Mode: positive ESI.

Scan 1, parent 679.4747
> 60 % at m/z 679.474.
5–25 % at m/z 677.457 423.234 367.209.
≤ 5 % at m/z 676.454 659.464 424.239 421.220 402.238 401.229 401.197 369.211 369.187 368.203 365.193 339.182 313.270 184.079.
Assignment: Ion formula probably C37H68NaO9+. Retention 449 s.
Fragment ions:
  m/z 339.182 C18H27O6+
  m/z 423.234 C21H36NaO7+
  m/z 679.474 precursor

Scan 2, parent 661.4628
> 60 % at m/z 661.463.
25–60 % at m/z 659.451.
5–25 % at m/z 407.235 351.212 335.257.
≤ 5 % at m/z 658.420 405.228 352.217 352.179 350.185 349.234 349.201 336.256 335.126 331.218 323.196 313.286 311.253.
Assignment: Ion formula probably C37H66NaO8+. Another ion of the same compound would help confirm this. Retention 449 s.

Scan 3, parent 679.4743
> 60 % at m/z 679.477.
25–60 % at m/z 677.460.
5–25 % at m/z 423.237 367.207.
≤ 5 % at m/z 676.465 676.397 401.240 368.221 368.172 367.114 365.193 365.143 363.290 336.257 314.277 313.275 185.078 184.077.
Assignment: Ion formula probably C37H68NaO9+. This scan alone may not settle the call. Retention 450 s.
Fragment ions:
  m/z 185.078 C7H14NaO4+
  m/z 313.275 C19H37O3+
  m/z 363.290 C23H39O3+
  m/z 423.237 C21H36NaO7+
  m/z 679.477 precursor

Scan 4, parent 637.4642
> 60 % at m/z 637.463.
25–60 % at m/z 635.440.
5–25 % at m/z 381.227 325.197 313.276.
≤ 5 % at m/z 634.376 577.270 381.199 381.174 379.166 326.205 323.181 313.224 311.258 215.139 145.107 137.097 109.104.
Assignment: Small ions: 145.107 C5H13N4O+, 137.097 C9H13O+. Retention 457 s.

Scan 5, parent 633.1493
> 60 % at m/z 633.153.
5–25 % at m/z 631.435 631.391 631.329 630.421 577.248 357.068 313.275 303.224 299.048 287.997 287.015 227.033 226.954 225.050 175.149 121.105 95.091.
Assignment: Reads as siloxane background ion. This scan alone may not settle the call. Retention 488 s.

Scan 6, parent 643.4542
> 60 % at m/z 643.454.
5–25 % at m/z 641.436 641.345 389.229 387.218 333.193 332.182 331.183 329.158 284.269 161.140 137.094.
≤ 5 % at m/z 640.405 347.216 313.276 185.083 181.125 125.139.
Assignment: Small ions: 161.140 C6H17N4O+. Retention 490 s.

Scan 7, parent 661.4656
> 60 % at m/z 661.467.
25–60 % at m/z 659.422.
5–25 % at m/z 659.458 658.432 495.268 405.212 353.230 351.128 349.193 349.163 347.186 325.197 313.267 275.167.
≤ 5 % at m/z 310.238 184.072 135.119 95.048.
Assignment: No confident match or formula. Retention 491 s.

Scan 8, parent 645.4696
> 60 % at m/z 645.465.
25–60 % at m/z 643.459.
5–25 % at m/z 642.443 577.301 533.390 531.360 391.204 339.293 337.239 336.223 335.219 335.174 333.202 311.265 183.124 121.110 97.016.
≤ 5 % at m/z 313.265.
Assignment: Ion formula probably C39H65O7+. This scan alone may not settle the call. Retention 503 s.

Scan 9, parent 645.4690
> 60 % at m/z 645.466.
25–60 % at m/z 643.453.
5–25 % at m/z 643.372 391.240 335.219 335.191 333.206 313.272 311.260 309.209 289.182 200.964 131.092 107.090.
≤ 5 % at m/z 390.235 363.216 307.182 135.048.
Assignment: Ion formula probably C39H65O7+. This scan alone may not settle the call. Retention 504 s.

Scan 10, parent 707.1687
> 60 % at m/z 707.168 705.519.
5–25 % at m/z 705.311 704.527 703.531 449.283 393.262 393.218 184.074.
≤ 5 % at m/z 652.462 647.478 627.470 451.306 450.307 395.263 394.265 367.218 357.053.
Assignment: Reads as siloxane background ion. This scan alone may not settle the call. Retention 514 s.

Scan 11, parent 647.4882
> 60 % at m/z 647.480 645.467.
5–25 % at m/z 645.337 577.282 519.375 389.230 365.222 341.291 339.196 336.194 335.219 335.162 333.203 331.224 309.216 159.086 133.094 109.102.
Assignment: The ion is C37H68NaO7+. This scan alone may not settle the call. Retention 515 s.

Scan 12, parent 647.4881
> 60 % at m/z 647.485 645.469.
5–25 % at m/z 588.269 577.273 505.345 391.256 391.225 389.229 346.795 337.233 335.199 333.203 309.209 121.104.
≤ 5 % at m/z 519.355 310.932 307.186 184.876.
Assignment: The ion is C37H68NaO7+. This scan alone may not settle the call. Retention 517 s.

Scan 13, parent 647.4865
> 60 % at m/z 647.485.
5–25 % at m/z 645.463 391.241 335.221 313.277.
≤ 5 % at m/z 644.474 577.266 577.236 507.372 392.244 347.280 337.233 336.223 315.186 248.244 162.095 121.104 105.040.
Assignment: The ion is C37H68NaO7+. This scan alone may not settle the call. Retention 521 s.

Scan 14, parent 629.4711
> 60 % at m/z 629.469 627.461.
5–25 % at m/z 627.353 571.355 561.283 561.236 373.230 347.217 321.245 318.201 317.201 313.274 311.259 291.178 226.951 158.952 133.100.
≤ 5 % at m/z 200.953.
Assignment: Ion formula probably C37H66NaO6+. Another ion of the same compound would help confirm this. Retention 527 s.

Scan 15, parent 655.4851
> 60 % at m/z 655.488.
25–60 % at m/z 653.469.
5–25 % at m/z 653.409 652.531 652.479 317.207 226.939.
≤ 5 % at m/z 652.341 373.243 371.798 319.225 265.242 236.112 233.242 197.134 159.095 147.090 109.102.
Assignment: Ion formula probably C39H68NaO6+. This scan alone may not settle the call. Retention 529 s.

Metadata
Source given for the study: animalia
Mass spectrometer: maXis
Preparation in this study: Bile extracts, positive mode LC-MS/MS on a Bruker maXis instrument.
Method: positive mode LC-MS/MS, maXis
Material: bile
Data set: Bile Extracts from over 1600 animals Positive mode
Keywords: Bile Acids, Animals, Bile Salts
